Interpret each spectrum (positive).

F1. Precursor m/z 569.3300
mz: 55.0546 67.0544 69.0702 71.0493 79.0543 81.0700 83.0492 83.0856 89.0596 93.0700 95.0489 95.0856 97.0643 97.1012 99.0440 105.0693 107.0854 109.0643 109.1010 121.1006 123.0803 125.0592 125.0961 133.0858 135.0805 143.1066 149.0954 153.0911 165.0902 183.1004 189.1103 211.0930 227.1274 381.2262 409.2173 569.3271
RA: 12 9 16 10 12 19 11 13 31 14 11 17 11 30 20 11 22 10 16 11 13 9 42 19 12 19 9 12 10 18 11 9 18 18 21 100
ion: [C4H7+] [C5H7+] [C5H9+] [C4H7O+] [C6H7+] [C6H9+] [C5H7O+] [C6H11+] [C4H9O2+] [C7H9+] [C6H7O+] [C7H11+] [C6H9O+] [C7H13+] [C5H7O2+] [C8H9+] [C8H11+] [C7H9O+] [C8H13+] [C9H13+] [C8H11O+] [C7H9O2+] [C8H13O+] [C6H13O3+] [C9H11O+] [C8H15O2+] [C10H13O+] [C9H13O2+] [C10H13O2+] - - [C9H16NaO4+] [C12H19O4+] - [C20H34NaO7+ (loss of C8H16O3)] [precursor]
ID: Likely formula C28H50O10 ([M+Na]+, ion C28H50NaO10+). This ion alone may not settle the call. Observed at 3.5 min.

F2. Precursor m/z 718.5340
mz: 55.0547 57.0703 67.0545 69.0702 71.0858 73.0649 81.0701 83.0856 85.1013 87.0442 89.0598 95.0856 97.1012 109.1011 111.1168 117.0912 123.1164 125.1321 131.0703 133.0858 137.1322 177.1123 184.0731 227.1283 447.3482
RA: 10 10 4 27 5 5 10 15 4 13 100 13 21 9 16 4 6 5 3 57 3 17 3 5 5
ion: [C4H7+] [C4H9+] - [C5H9+] [C5H11+] [C4H9O+] [C6H9+] [C6H11+] [C6H13+] [C4H7O2+] [C4H9O2+] [C7H11+] [C7H13+] [C8H13+] [C8H15+] [C6H13O2+] [C9H15+] [C9H17+] - [C6H13O3+] - [C8H17O4+] - [C12H19O4+] -
ID: Tentatively CCCCCCCCCCCOCCOCCOCCOCCOCCOCCOCCOCCOCCOCCOCCOCCO or a related isomer (C35H72O13, [M+NH4]+). Observed at 3.5 min.
Ranked candidates for C35H72O13 [M+NH4]+: CCCCCCCCCCCOCCOCCOCCOCCOCCOCCOCCOCCOCCOCCOCCOCCO (24%) | other (76%)

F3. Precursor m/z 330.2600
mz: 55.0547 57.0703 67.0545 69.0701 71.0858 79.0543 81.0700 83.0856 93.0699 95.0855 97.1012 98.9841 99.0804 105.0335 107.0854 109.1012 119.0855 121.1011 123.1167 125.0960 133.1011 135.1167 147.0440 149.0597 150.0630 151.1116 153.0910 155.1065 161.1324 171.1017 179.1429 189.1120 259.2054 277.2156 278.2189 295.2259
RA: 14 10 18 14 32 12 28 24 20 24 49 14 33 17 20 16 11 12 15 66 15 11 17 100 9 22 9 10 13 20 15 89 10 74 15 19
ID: Fragments with one fitting formula: 123.1167 C9H15+, 121.1011 C9H13+, 119.0855 C9H11+, 109.1012 C8H13+, 107.0854 C8H11+, 97.1012 C7H13+, 95.0855 C7H11+, 93.0699 C7H9+, 83.0856 C6H11+, 81.0700 C6H9+, 79.0543 C6H7+, 71.0858 C5H11+, 69.0701 C5H9+, 67.0545 C5H7+, 57.0703 C4H9+, 55.0547 C4H7+. Observed at 3.6 min.

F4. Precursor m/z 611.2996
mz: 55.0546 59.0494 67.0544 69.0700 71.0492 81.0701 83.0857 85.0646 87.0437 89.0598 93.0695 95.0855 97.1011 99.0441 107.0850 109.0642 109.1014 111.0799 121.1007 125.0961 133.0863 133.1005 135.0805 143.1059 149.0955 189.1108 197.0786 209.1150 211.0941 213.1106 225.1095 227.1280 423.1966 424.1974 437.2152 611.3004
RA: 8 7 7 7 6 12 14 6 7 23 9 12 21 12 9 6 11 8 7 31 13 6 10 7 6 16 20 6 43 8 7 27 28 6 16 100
ion: [C4H7+] [C3H7O+] [C5H7+] [C5H9+] [C4H7O+] [C6H9+] [C6H11+] [C5H9O+] [C4H7O2+] [C4H9O2+] [C7H9+] [C7H11+] [C7H13+] [C5H7O2+] [C8H11+] [C7H9O+] [C8H13+] [C7H11O+] [C9H13+] [C8H13O+] [C6H13O3+] [C10H13+] [C9H11O+] [C8H15O2+] [C10H13O+] [C9H17O4+] [C8H14NaO4+] [C10H18NaO3+] [C9H16NaO4+] [C9H18NaO4+] [C10H18NaO4+] [C12H19O4+] [C20H32NaO8+ (loss of C9H16O4)] - - [precursor]
ID: Ion formula probably C29H48NaO12+. Observed at 3.6 min.

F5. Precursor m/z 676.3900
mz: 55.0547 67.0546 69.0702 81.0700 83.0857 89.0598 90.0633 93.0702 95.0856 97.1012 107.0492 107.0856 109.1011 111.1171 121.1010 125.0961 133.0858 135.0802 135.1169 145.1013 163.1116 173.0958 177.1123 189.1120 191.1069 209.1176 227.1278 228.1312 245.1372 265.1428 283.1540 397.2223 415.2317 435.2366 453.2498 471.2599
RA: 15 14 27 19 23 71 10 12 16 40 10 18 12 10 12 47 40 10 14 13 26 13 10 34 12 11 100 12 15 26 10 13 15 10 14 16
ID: Candidate ion formulas, none certain: C33H58NO13+ (100% of fragment height). Fragments with one fitting formula: 145.1013 C11H13+, 135.1169 C10H15+, 121.1010 C9H13+, 111.1171 C8H15+, 109.1011 C8H13+, 107.0856 C8H11+, 97.1012 C7H13+, 95.0856 C7H11+, 93.0702 C7H9+, 89.0598 C4H9O2+, 83.0857 C6H11+, 81.0700 C6H9+, 69.0702 C5H9+, 67.0546 C5H7+, 55.0547 C4H7+. Commonly read as 89.0598 (polyethylene glycol unit), though other structures fit. Observed at 3.6 min.

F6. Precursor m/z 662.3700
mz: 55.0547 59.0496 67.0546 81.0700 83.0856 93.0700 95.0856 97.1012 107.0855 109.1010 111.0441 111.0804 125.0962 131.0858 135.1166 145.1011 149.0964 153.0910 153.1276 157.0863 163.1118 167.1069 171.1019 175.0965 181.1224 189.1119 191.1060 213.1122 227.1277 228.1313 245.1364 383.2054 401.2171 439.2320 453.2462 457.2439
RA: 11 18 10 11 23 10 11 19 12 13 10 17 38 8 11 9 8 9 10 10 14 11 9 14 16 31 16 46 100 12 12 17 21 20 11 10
ion: [C4H7+] [C3H7O+] [C5H7+] [C6H9+] [C6H11+] [C7H9+] [C7H11+] [C7H13+] [C8H11+] [C8H13+] [C6H7O2+] [C7H11O+] [C8H13O+] [C10H11+] [C10H15+] [C11H13+] [C10H13O+] [C9H13O2+] [C10H17O+] [C8H13O3+] [C11H15O+] [C10H15O2+] [C9H15O3+] [C8H15O4+] [C11H17O2+] [C9H17O4+] [C12H15O2+] [C11H17O4+] [C12H19O4+] - - [C20H31O7+] [C20H33O8+] [C23H35O8+] [C24H37O8+] [C23H37O9+]
ID: Ion formula probably C32H56NO13+. Observed at 3.6 min.

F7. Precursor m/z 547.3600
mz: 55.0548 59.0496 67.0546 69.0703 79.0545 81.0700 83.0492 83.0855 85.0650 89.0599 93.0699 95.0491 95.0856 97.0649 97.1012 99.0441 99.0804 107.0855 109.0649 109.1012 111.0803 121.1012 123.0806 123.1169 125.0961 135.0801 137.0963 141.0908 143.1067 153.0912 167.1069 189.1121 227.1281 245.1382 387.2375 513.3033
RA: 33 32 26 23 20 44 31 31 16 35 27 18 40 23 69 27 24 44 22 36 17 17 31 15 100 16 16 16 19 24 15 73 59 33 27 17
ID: Candidate ion formulas, none certain: C32H51O7+ (100% of fragment height). Fragments with one fitting formula: 123.1169 C9H15+, 121.1012 C9H13+, 109.1012 C8H13+, 107.0855 C8H11+, 97.1012 C7H13+, 95.0856 C7H11+, 93.0699 C7H9+, 89.0599 C4H9O2+, 83.0855 C6H11+, 81.0700 C6H9+, 79.0545 C6H7+, 69.0703 C5H9+, 67.0546 C5H7+, 59.0496 C3H7O+, 55.0548 C4H7+. Commonly read as 89.0599 (polyethylene glycol unit), though other structures fit. Observed at 3.6 min.

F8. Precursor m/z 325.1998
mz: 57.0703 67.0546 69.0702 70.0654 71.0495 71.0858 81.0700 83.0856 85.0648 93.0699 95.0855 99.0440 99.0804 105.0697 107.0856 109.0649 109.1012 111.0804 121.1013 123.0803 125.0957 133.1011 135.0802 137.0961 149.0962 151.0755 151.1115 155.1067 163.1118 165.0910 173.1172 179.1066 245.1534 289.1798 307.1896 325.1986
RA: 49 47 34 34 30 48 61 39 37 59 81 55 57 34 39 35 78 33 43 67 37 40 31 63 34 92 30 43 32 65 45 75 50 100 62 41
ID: Mass differences fit H2O to 307.1896, 2 H2O to 289.1798. Fragments with one fitting formula: 133.1011 C10H13+, 121.1013 C9H13+, 109.1012 C8H13+, 107.0856 C8H11+, 105.0697 C8H9+, 95.0855 C7H11+, 93.0699 C7H9+, 83.0856 C6H11+, 81.0700 C6H9+, 71.0858 C5H11+, 70.0654 C4H8N+, 69.0702 C5H9+, 67.0546 C5H7+, 57.0703 C4H9+. Commonly read as 70.0654 (proline immonium), though other structures fit. Observed at 3.6 min.

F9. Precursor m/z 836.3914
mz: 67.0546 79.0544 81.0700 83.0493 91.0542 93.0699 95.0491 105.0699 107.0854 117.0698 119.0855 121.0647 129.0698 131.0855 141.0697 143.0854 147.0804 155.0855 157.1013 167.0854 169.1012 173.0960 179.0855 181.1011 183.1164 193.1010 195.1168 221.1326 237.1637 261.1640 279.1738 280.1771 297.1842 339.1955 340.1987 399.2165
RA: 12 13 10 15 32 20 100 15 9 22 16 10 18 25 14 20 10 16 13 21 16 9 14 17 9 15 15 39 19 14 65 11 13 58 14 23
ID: Fragments with one fitting formula: 169.1012 C13H13+, 157.1013 C12H13+, 155.0855 C12H11+, 143.0854 C11H11+, 141.0697 C11H9+, 131.0855 C10H11+, 129.0698 C10H9+, 119.0855 C9H11+, 117.0698 C9H9+, 107.0854 C8H11+, 105.0699 C8H9+, 93.0699 C7H9+, 91.0542 C7H7+, 81.0700 C6H9+, 79.0544 C6H7+, 67.0546 C5H7+. Commonly read as 91.0542 (benzyl or tropylium), though other structures fit. Observed at 3.6 min.

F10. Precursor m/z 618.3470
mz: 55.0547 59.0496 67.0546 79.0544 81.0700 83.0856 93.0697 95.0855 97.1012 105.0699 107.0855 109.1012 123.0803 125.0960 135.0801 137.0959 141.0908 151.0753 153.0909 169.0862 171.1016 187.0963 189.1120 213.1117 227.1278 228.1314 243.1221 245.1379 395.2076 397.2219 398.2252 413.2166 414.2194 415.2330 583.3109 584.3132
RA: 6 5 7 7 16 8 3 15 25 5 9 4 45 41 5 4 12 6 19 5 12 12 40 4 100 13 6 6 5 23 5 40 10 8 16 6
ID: Candidate ion formulas, none certain: C30H52NO12+ (93% of fragment height). Mass differences fit H2O + NH3 to 583.3109. Fragments with one fitting formula: 107.0855 C8H11+, 105.0699 C8H9+, 97.1012 C7H13+, 95.0855 C7H11+, 83.0856 C6H11+, 81.0700 C6H9+, 79.0544 C6H7+, 67.0546 C5H7+, 55.0547 C4H7+. Observed at 3.6 min.

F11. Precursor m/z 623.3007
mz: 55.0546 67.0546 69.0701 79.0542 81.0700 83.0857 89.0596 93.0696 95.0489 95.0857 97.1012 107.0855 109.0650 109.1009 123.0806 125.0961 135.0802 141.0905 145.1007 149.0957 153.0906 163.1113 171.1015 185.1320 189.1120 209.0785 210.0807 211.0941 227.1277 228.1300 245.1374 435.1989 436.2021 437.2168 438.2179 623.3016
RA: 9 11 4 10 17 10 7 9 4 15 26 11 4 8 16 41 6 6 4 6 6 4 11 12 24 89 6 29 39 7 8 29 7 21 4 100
ion: [C4H7+] [C5H7+] - [C6H7+] [C6H9+] [C6H11+] [C4H9O2+] [C7H9+] [C6H7O+] [C7H11+] [C7H13+] [C8H11+] - [C8H13+] [C8H11O+] [C8H13O+] [C9H11O+] [C8H13O2+] - [C10H13O+] [C9H13O2+] [C11H15O+] [C9H15O3+] [C14H17+] [C9H17O4+] [C9H14NaO4+] - [C9H16NaO4+] [C12H19O4+] - - - - - - [precursor]
ID: Ion formula probably C30H48NaO12+. Observed at 3.6 min.

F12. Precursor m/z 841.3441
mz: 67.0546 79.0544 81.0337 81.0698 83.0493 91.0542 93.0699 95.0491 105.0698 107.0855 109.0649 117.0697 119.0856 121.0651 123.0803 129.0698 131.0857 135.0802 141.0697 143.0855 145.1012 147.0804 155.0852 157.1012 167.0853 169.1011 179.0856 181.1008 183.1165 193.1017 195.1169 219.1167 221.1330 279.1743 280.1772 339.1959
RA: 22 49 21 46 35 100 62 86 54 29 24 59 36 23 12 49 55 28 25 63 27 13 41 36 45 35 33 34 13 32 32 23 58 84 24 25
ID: Fragments with one fitting formula: 169.1011 C13H13+, 157.1012 C12H13+, 155.0852 C12H11+, 145.1012 C11H13+, 143.0855 C11H11+, 141.0697 C11H9+, 131.0857 C10H11+, 129.0698 C10H9+, 119.0856 C9H11+, 117.0697 C9H9+, 107.0855 C8H11+, 105.0698 C8H9+, 93.0699 C7H9+, 91.0542 C7H7+, 81.0698 C6H9+, 79.0544 C6H7+, 67.0546 C5H7+. Commonly read as 91.0542 (benzyl or tropylium), though other structures fit. Observed at 3.6 min.

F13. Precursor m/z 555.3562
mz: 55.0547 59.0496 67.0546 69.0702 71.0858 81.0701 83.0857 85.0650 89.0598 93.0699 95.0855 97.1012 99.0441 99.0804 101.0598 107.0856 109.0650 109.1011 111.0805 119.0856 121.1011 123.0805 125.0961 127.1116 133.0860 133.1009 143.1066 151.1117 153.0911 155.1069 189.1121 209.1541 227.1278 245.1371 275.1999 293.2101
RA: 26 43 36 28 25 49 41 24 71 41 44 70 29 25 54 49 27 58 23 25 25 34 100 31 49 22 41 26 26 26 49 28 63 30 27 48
ion: [C4H7+] [C3H7O+] [C5H7+] [C5H9+] [C5H11+] [C6H9+] [C6H11+] [C5H9O+] [C4H9O2+] [C7H9+] [C7H11+] [C7H13+] [C5H7O2+] [C6H11O+] [C5H9O2+] [C8H11+] [C7H9O+] [C8H13+] [C7H11O+] [C9H11+] [C9H13+] [C8H11O+] [C8H13O+] [C8H15O+] [C6H13O3+] [C10H13+] [C8H15O2+] [C10H15O+] [C9H13O2+] [C9H15O2+] [C9H17O4+] [C13H21O2+] [C12H19O4+] [C12H21O5+] [C18H27O2+] [C18H29O3+]
ID: Ion formula probably C30H51O9+. This ion alone may not settle the call. Observed at 3.6 min.

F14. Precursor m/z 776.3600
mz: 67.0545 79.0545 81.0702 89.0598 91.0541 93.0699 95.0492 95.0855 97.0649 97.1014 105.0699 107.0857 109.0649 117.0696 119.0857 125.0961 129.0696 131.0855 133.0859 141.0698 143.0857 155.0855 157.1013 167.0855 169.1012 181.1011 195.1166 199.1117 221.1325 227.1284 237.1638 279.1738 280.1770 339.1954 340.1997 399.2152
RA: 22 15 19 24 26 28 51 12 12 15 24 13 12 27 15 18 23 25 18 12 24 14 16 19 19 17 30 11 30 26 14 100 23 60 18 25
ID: Fragments with one fitting formula: 169.1012 C13H13+, 157.1013 C12H13+, 155.0855 C12H11+, 143.0857 C11H11+, 141.0698 C11H9+, 131.0855 C10H11+, 129.0696 C10H9+, 119.0857 C9H11+, 117.0696 C9H9+, 107.0857 C8H11+, 105.0699 C8H9+, 97.1014 C7H13+, 95.0855 C7H11+, 93.0699 C7H9+, 91.0541 C7H7+, 89.0598 C4H9O2+, 81.0702 C6H9+, 79.0545 C6H7+, 67.0545 C5H7+. Commonly read as 91.0541 (benzyl or tropylium), 89.0598 (polyethylene glycol unit), though other structures fit. Observed at 3.6 min.

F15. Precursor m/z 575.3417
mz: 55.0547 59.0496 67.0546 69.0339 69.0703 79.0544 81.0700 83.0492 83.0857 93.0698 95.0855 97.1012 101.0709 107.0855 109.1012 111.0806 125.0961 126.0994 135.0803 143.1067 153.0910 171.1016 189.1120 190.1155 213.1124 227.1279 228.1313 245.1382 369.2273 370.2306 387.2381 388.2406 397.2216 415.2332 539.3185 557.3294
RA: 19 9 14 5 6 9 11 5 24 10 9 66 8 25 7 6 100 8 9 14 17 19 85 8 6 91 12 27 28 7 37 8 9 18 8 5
ion: [C4H7+] [C3H7O+] [C5H7+] [C4H5O+] [C5H9+] [C6H7+] [C6H9+] [C5H7O+] [C6H11+] [C7H9+] [C7H11+] [C7H13+] - [C8H11+] [C8H13+] [C7H11O+] [C8H13O+] - [C9H11O+] [C8H15O2+] [C9H13O2+] [C9H15O3+] [C9H17O4+] - [C11H17O4+] [C12H19O4+] - [C12H21O5+] [C20H33O6+] - [C20H35O7+ (loss of C9H16O4)] - [C21H33O7+ (loss of C8H18O4)] [C21H35O8+ (loss of C8H16O3)] [C29H47O9+ (loss of 2 H2O)] [C29H49O10+ (loss of H2O)]
ID: Ion formula probably C29H51O11+. Observed at 3.6 min.

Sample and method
Sample origin: Homo sapiens
MS platform: Q Exactive
Material: oral cavity swab
Time: day 2
Extract: ethanol-water (9:1)
Method: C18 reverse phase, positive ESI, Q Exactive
